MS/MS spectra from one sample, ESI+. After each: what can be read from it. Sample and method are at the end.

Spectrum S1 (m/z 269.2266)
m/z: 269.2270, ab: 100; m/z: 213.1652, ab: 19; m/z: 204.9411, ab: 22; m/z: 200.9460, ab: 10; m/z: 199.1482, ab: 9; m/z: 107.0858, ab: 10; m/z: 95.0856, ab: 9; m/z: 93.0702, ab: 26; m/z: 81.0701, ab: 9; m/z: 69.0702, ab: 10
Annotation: Tentative composition C20H29+. Estimated probability 0.77. It comes off at 7.7 min.

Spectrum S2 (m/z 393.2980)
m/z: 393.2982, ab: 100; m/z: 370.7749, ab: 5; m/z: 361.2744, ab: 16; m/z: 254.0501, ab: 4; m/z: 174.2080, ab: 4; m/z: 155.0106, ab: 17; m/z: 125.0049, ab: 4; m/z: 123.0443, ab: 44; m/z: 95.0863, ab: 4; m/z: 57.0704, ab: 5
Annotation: Fragments with one fitting formula: 123.0443 C7H7O2+, 95.0863 C7H11+, 57.0704 C4H9+. It comes off at 7.8 min.

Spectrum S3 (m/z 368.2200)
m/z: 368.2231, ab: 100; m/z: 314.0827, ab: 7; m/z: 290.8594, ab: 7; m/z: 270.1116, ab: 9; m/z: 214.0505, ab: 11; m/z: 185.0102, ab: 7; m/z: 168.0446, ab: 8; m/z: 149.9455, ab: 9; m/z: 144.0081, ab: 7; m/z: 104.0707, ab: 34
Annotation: Fragments with one fitting formula: 104.0707 C4H10NO2+. It comes off at 8.3 min.

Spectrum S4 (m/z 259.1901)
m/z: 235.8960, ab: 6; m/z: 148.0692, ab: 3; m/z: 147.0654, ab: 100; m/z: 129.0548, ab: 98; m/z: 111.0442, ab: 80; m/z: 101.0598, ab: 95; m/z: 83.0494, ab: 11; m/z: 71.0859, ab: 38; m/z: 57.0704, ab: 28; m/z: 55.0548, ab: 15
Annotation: Likely Mono(2-ethylhexyl) adipate, CCCCC(CC)COC(=O)CCCCC(=O)O or a close isomer (C14H26O4, [M+H]+). Class: Fatty Acyls. Estimated probability 0.83. It comes off at 9.0 min.
Chance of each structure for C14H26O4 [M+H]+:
  0.40 Mono(2-ethylhexyl) adipate, CCCCC(CC)COC(=O)CCCCC(=O)O
  0.04 Diisobutyl adipate, CC(C)COC(=O)CCCCC(=O)OCC(C)C
  0.56 other

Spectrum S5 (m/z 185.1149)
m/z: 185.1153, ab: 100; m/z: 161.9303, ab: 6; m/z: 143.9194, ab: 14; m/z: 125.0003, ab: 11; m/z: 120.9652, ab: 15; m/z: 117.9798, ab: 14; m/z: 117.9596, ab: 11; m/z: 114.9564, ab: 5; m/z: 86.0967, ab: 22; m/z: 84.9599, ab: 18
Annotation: Reads as inorganic or metal-containing ion. Estimated probability 0.80. It comes off at 7.1 min.

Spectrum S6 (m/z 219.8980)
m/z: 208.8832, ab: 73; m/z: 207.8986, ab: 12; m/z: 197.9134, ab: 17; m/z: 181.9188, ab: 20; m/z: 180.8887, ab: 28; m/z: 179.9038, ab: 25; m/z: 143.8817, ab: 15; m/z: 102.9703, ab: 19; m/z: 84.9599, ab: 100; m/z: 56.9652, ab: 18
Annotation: Reads as inorganic or metal-containing ion. Estimated probability 0.80. It comes off at 12.0 min.

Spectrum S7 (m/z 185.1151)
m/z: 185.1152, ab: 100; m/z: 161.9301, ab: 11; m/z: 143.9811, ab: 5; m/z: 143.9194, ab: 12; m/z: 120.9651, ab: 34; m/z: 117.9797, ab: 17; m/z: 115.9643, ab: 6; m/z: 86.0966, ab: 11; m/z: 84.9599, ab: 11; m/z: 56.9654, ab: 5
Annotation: Reads as inorganic or metal-containing ion. Estimated probability 0.80. It comes off at 7.6 min.

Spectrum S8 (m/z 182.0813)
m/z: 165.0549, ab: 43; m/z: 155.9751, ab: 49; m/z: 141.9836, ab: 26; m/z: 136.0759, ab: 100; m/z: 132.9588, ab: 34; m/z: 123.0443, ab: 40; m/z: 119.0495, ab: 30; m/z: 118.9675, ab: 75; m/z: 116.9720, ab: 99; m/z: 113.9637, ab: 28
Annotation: Fragment formulas: 165.0549 C9H9O3+, 136.0759 C8H10NO+, 123.0443 C7H7O2+, 119.0495 C8H7O+. Tentatively Tyrosine, NC(Cc1ccc(O)cc1)C(=O)O (C9H11NO3, [M+H]+). Some main peaks are unassigned, so the spectrum may be mixed. It comes off at 7.1 min.

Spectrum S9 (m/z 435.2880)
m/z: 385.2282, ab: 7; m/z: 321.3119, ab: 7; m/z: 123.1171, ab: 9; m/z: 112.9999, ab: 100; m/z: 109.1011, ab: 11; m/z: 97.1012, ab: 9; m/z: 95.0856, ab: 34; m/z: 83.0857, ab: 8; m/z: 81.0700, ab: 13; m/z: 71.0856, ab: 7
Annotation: Fragments: 112.9999 CH6O4P+, 95.0856 C7H11+, 81.0700 C6H9+. Tentative composition C22H44O6P+. Estimated probability 0.54. It comes off at 7.2 min.
Chance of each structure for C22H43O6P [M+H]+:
  0.20 CCCCCC=CCC=CCCCCCCCCOCC(O)COP(=O)(O)OC (in silico)
  0.80 other

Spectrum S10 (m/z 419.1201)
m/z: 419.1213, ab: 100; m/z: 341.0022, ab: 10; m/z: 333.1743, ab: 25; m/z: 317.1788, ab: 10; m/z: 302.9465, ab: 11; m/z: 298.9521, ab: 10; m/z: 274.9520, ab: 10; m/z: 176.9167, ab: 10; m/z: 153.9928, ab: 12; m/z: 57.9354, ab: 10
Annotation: Not annotated. It comes off at 7.9 min.

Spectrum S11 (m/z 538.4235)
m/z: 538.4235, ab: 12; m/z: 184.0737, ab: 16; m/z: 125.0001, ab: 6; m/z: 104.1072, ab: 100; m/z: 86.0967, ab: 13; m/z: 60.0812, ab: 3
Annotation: Peaks explained: 184.0737 C5H15NO4P+, 104.1072 C5H14NO+, 86.0967 C5H12N+. Ion C28H61NO6P+, likely [M+H]+ of C28H60NO6P; structure open. Class: Glycerophospholipids. Estimated probability 0.88. It comes off at 7.9 min.

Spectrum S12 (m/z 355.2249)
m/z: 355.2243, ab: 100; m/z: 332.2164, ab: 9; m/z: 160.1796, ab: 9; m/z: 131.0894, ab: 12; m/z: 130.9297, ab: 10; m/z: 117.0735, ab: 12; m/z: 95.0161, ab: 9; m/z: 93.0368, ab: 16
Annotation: Tentative composition C21H32NaO3+. A better scan would help confirm this. It comes off at 7.5 min.

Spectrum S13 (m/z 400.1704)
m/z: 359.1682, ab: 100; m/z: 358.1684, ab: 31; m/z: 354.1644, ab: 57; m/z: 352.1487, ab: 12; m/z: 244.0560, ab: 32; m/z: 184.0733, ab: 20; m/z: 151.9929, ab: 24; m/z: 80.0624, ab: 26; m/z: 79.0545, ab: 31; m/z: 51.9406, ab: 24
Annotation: Tentative formulas, best first: C21H26N3O3S+ 0.19. Neutral losses: CH2O2 to 354.1644. Fragments with one fitting formula: 79.0545 C6H7+. It comes off at 7.8 min.

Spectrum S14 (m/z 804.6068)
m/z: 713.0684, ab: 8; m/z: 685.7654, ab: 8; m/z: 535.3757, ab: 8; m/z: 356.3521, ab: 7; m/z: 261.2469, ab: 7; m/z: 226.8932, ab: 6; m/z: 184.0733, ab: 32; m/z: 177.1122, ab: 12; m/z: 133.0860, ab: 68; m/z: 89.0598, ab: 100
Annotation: Fragments with one fitting formula: 133.0860 C6H13O3+, 89.0598 C4H9O2+. It comes off at 7.6 min.

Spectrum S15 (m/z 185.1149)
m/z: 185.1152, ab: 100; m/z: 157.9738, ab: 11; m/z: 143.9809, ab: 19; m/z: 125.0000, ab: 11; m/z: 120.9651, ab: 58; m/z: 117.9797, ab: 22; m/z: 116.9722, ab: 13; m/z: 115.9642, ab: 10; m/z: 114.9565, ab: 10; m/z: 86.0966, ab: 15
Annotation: Reads as inorganic or metal-containing ion. Estimated probability 0.80. It comes off at 8.6 min.

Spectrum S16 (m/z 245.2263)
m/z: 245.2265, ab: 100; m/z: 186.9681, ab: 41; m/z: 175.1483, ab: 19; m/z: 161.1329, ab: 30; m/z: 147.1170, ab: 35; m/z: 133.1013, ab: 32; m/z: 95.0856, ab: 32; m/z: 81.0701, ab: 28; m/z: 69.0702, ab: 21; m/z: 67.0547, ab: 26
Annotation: The ion is C18H29+. Estimated probability 1.00. It comes off at 6.9 min.
Chance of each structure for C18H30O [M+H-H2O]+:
  0.44 octadeca-7,9,12,15-tetraen-6-ol, CCC=CCC=CCC=CC=CC(O)CCCCC
  0.06 octadeca-3,6,10,12-tetraen-9-ol, CCC=CCC=CCC(O)C=CC=CCCCCC
  0.04 octadeca-4,6,9,12-tetraen-3-ol, CCCCCC=CCC=CCC=CC=CC(O)CC
  0.46 other

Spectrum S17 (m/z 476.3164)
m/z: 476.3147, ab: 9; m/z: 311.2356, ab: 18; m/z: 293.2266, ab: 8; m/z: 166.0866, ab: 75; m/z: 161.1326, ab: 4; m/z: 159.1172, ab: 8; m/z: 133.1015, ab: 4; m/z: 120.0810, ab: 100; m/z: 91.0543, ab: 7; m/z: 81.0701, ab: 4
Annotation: Probably FA 22:6 amide of phenylalanine, C31H41NO3, as [M+H]+. Estimated probability 0.70. It comes off at 7.8 min.

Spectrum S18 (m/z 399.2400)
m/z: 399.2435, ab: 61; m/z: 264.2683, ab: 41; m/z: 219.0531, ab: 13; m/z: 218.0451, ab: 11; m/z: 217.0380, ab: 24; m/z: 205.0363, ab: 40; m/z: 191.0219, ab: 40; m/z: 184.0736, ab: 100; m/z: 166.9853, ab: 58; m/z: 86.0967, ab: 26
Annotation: Fragments with one fitting formula: 86.0967 C5H12N+. It comes off at 8.3 min.

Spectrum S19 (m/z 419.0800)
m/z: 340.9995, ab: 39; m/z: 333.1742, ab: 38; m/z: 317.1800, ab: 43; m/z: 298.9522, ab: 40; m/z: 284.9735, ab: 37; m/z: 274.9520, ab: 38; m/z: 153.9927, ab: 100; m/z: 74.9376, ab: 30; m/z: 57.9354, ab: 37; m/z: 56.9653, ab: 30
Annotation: Reads as inorganic or metal-containing ion. Estimated probability 0.65. It comes off at 7.9 min.

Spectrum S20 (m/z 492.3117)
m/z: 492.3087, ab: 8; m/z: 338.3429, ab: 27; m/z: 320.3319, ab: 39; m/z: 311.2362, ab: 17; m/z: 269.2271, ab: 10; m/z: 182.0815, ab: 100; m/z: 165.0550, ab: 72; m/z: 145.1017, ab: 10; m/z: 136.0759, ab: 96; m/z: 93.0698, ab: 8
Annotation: Tentatively the lipid FA 22:6 amide of tyrosine (C31H41NO4, [M+H]+). Estimated probability 0.60. It comes off at 7.1 min.

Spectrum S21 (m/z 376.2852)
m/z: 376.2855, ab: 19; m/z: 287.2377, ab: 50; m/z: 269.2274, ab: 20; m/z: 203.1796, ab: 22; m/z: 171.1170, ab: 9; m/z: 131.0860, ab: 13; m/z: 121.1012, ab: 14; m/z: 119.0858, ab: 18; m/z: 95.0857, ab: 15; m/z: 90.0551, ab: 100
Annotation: Tentatively the lipid FA 20:4 amide of alanine (C23H37NO3, [M+H]+). Estimated probability 0.75. It comes off at 7.3 min.

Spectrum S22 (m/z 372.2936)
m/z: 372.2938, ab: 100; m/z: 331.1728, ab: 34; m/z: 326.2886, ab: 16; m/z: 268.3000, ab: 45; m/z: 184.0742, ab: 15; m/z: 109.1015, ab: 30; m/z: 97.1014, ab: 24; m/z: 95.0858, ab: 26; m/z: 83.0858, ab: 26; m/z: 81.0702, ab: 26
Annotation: Neutral losses: CH2O2 to 326.2886. Fragments with one fitting formula: 109.1015 C8H13+, 95.0858 C7H11+, 81.0702 C6H9+. It comes off at 7.9 min.

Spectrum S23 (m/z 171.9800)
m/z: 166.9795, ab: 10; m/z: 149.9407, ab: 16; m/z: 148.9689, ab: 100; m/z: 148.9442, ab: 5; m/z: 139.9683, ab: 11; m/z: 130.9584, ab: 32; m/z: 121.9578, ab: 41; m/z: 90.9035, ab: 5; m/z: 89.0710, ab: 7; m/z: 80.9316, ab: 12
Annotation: Reads as inorganic or metal-containing ion. Estimated probability 0.80. It comes off at 7.7 min.

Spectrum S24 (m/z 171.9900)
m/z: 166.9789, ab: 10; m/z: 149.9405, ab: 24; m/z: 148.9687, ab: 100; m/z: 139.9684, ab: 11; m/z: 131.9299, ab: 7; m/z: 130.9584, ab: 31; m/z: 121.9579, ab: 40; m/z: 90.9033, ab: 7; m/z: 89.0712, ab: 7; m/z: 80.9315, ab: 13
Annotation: Reads as inorganic or metal-containing ion. Estimated probability 0.80. It comes off at 7.2 min.

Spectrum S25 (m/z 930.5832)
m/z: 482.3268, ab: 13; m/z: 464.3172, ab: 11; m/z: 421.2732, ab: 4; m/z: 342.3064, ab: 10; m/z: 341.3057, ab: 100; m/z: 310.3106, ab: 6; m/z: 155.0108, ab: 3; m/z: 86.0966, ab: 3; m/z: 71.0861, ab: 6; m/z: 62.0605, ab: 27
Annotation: Fragments with one fitting formula: 71.0861 C5H11+, 62.0605 C2H8NO+. It comes off at 6.8 min.

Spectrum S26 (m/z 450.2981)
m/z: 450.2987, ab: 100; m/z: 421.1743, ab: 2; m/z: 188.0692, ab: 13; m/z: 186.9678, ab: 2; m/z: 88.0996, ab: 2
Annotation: Tentatively the lipid FA 18:2 amide of phenylalanine (C27H41NO3, [M+Na]+). Another ion of the same compound would help confirm this. Estimated probability 0.63. It comes off at 7.9 min.

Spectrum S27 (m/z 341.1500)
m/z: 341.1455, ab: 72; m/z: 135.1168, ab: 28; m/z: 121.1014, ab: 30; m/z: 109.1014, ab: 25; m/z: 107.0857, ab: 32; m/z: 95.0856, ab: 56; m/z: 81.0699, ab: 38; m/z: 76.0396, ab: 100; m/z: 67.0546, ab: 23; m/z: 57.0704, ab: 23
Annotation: Tentative formulas, best first: C19H21N2O4+ 0.70. Top candidate: [M+H]+ of C19H20N2O4. Assuming C19H21N2O4+: peaks explained: 107.0857 C8H11+, 95.0856 C7H11+, 81.0699 C6H9+, 76.0396 C2H6NO2+. It comes off at 7.5 min.

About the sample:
Organism or sample type: Mus musculus
MS platform: Q Exactive
Preparation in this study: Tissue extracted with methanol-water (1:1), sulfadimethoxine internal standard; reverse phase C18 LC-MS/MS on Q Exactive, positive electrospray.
Extract: methanol-water (1:1)
Method: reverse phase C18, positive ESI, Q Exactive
Material: jejunum
Title: ABX 3D Mouse Plates 1-16
